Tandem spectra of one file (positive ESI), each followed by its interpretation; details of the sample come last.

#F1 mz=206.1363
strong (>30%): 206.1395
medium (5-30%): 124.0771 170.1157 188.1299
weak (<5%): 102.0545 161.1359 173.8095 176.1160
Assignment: [M+H]+ of C9H19NO4, probably Dexpanthenol, CC(C)(CO)C(O)C(=O)NCCCO. Likely class: Fatty Acyls. Estimated probability 0.89. Observed at 4.6 min.
Peak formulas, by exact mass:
102.0545 C4H8NO2+
124.0771 C7H10NO+
170.1157 C9H16NO2+
188.1299 C9H18NO3+
206.1395 C9H20NO4+ (precursor)
Chance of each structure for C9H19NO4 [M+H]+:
Dexpanthenol, CC(C)(CO)C(O)C(=O)NCCCO (89%)
none of these (11%)

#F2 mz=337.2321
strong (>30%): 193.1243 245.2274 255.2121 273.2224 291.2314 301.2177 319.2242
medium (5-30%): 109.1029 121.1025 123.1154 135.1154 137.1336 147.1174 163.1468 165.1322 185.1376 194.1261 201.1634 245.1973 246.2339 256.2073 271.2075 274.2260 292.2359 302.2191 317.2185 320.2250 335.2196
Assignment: Ion formula probably C20H33O4+. Estimated probability 0.80. Observed at 4.8 min.
Peak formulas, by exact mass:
109.1029 C8H13+
121.1025 C9H13+
123.1154 C9H15+
135.1154 C10H15+
137.1336 C10H17+
147.1174 C11H15+
163.1468 C12H19+
193.1243 C12H17O2+
201.1634 C15H21+
245.2274 C18H29+
255.2121 C19H27+
271.2075 C19H27O+
273.2224 C19H29O+
291.2314 C19H31O2+
301.2177 C20H29O2+
319.2242 C20H31O3+

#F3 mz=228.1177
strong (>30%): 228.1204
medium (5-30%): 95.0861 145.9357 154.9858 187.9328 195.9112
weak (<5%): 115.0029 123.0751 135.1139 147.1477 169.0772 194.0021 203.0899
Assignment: The ion is C9H19NNaO4+. This ion alone may not settle the call. Observed at 4.5 min.

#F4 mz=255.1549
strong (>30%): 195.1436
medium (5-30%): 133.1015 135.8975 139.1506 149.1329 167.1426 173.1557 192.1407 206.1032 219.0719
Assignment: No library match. No confident formula. Low-mass fragments fit 149.1329 C11H17+, 133.1015 C10H13+. Observed at 4.5 min.

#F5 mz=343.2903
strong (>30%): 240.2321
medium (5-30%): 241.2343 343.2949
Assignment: Ion formula probably C19H39N2O3+. Estimated probability 0.79. Observed at 4.7 min.
Peak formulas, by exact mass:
240.2321 C15H30NO+
343.2949 C19H39N2O3+ (precursor)

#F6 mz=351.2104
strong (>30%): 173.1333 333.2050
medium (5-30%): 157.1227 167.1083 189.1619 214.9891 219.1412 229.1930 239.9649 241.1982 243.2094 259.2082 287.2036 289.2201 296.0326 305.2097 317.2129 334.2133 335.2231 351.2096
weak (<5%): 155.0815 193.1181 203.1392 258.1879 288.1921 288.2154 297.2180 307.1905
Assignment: Ion formula probably C20H29O5+. What was isolated is the M+2 isotope of that ion. Estimated probability 0.65. Observed at 4.6 min.

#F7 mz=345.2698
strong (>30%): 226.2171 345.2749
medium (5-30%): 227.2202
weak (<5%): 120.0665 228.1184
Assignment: [M+H]+ of C18H36N2O4; probably CCCCCCCCCCCC(=O)NCCN(CCO)CC(=O)O or a near isomer. Estimated probability 0.70. Observed at 4.6 min.
Peak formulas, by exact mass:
226.2171 C14H28NO+
345.2749 C18H37N2O4+ (precursor)
Chance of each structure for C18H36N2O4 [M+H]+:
CCCCCCCCCCCC(=O)NCCN(CCO)CC(=O)O (70%)
none of these (30%)

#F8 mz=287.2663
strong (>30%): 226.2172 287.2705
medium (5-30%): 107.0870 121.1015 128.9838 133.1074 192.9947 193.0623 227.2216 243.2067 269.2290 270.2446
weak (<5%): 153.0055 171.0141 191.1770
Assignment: Ion formula probably C16H35N2O2+. A better scan would help confirm this. Estimated probability 0.77. Observed at 4.6 min.
Peak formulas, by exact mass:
107.0870 C8H11+
121.1015 C9H13+
226.2172 C14H28NO+
243.2067 C13H27N2O2+
270.2446 C16H32NO2+
287.2705 C16H35N2O2+ (precursor)
Chance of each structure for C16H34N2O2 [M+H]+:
N-[2-(2-aminoethoxy)ethyl]dodecanamide, CCCCCCCCCCCC(=O)NCCOCCN (8%)
6-amino-N-hexyl-N-(2-hydroxyethyl)-4,4-dimethylhexanamide, CCCCCCN(CCO)C(=O)CCC(C)(C)CCN (3%)
none of these (89%)

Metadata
Sample origin: Homo sapiens
MS platform: maXis
Study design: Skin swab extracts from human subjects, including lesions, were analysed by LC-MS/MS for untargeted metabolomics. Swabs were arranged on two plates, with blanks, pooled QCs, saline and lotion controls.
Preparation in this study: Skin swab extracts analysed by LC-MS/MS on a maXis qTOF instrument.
Sample metadata: material: skin swab extract
Data set: skin swabs
Keywords: skin swabs, lesions
